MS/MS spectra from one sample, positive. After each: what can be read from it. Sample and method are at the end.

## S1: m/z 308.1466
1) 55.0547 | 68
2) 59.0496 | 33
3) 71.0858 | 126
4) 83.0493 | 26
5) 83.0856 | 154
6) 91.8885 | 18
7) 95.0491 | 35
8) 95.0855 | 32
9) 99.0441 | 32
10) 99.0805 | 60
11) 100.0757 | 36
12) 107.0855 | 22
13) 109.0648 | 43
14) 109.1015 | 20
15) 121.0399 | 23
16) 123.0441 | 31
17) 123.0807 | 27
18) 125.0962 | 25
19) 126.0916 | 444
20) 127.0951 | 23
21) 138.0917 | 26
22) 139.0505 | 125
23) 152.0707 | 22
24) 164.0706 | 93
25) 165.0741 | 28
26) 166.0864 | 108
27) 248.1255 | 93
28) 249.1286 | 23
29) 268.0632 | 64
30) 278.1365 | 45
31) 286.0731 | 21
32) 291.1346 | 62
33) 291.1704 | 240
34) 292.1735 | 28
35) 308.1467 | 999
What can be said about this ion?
Best ion formula, uncertain: C14H23NNaO5+. This ion alone may not settle the call. Confidence 0.56. It comes off at 175 s.
Peaks:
  55.0547 = C4H7+
  59.0496 = C3H7O+
  71.0858 = C5H11+
  83.0493 = C5H7O+
  83.0856 = C6H11+
  95.0491 = C6H7O+
  95.0855 = C7H11+
  99.0441 = C5H7O2+
  99.0805 = C6H11O+
  100.0757 = C5H10NO+
  107.0855 = C8H11+
  109.0648 = C7H9O+
  109.1015 = C8H13+
  123.0441 = C7H7O2+
  123.0807 = C8H11O+
  125.0962 = C8H13O+
  126.0916 = C7H12NO+
  138.0917 = C8H12NO+
  152.0707 = C8H10NO2+
  164.0706 = C9H10NO2+
  166.0864 = C9H12NO2+
  248.1255 = C12H19NNaO3+ loss of C2H4O2
  278.1365 = C13H21NNaO4+ loss of CH2O
  308.1467 = C14H23NNaO5+ precursor

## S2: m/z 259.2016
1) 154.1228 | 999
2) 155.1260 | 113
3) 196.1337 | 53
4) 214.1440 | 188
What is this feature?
Best ion formula, uncertain: C13H27N2O3+. Likely class: Carboxylic acids and derivatives. Confidence 0.83. It comes off at 175 s.
Peaks:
  154.1228 = C9H16NO+
  196.1337 = C11H18NO2+ loss of C2H9NO
  214.1440 = C11H20NO3+ loss of C2H7N
Structure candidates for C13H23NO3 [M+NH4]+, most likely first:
  0.49 2-[1-[(butanoylamino)methyl]cyclohexyl]acetic acid, CCCC(=O)NCC1(CC(=O)O)CCCCC1
  0.03 2-[1-[(2-methylpropanoylamino)methyl]cyclohexyl]acetic acid, CC(C)C(=O)NCC1(CC(=O)O)CCCCC1
  0.48 something else

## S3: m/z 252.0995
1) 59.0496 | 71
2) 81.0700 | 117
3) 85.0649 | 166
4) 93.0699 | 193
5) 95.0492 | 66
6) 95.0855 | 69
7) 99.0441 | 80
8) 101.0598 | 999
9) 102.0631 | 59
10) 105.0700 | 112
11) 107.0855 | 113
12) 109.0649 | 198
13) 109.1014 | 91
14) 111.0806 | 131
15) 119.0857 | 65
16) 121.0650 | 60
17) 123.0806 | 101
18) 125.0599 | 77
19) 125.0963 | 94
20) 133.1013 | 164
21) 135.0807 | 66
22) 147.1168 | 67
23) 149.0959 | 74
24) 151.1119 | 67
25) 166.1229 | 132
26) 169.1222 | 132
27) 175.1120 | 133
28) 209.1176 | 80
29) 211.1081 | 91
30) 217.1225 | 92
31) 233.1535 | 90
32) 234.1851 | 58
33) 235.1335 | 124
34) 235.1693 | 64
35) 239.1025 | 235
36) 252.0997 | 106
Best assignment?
Neutral losses: C2H8NO4P to 111.0806. Small ions: 169.1222 C10H17O2+, 149.0959 C10H13O+, 135.0807 C9H11O+, 133.1013 C10H13+, 125.0963 C8H13O+, 125.0599 C7H9O2+, 123.0806 C8H11O+, 121.0650 C8H9O+, 119.0857 C9H11+, 111.0806 C7H11O+, 109.1014 C8H13+, 109.0649 C7H9O+, 107.0855 C8H11+, 105.0700 C8H9+, 101.0598 C5H9O2+, 99.0441 C5H7O2+, 95.0855 C7H11+, 95.0492 C6H7O+, 93.0699 C7H9+, 85.0649 C5H9O+, 81.0700 C6H9+, 59.0496 C3H7O+. It comes off at 177 s.

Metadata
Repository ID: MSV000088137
